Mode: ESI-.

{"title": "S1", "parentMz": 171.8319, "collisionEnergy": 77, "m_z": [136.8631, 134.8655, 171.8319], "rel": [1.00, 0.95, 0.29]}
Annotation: Likely inorganic or metal-containing ion. Estimated probability 0.80. Retention 0.2 min.

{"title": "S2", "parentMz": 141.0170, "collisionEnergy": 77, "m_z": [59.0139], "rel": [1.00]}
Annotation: Probably not a sample metabolite as such: salt cluster ion, C4H6O4Na-. This scan alone may not settle the call. Estimated probability 0.95. Retention 0.2 min.

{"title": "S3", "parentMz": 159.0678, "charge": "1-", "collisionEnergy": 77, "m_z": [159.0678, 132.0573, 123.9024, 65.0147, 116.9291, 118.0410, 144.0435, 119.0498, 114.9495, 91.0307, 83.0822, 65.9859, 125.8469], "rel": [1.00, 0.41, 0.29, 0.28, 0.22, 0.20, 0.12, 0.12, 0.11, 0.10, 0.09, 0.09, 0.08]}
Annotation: C8H7N4-; most likely C8H8N4 as [M-H]-. No structure assigned. Estimated probability 0.75. The spectrum may be mixed. Retention 0.2 min.
Fragment ions: 159.0678 = precursor; 144.0435 = C7H4N4-•; 132.0573 = C7H6N3-; 119.0498 = C6H5N3-•; 118.0410 = C6H4N3-; 91.0307 = C5H3N2-; 65.0147 = C3HN2-

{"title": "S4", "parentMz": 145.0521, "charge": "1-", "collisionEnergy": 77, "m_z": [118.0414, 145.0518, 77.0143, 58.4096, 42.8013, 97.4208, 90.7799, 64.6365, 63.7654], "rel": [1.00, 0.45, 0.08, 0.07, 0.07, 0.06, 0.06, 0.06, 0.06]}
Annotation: C7H5N4-; most likely C7H6N4 as [M-H]-. No structure assigned. Estimated probability 0.99. Retention 0.2 min.
Fragment ions: 145.0518 = precursor; 118.0414 = C6H4N3-; 77.0143 = C4HN2-

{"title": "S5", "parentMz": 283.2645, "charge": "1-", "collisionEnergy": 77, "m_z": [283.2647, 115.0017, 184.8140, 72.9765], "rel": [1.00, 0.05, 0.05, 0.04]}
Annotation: Ion formula C18H35O2-; adduct and structure open. Retention 0.3 min.

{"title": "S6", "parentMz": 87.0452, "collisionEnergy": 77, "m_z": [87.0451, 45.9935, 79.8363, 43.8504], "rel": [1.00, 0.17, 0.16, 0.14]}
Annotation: Ion formula probably C4H7O2-. This scan alone may not settle the call. Retention 0.2 min.

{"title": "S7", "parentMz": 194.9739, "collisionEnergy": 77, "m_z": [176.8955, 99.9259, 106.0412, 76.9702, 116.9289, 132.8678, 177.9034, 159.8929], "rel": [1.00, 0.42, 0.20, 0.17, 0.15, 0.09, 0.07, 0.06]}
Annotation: Likely inorganic or metal-containing ion. Estimated probability 0.80. The spectrum may be mixed. Retention 0.2 min.

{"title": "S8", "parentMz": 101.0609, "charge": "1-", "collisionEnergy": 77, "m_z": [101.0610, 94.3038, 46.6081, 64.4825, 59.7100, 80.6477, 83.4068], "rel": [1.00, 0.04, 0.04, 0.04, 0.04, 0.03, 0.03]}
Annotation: Ion formula probably C5H9O2-. This scan alone may not settle the call. Retention 0.2 min.

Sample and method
Sample origin: Escherichia coli
Acquired on: Thermo Orbitrap Exploris 240
Run details: strain: clinical isolate; treatment: untreated growth control; material: bacterial cell pellet; time: 2 h; sample source: E coli bacteria medium supernatant; timepoint: 2h
Title: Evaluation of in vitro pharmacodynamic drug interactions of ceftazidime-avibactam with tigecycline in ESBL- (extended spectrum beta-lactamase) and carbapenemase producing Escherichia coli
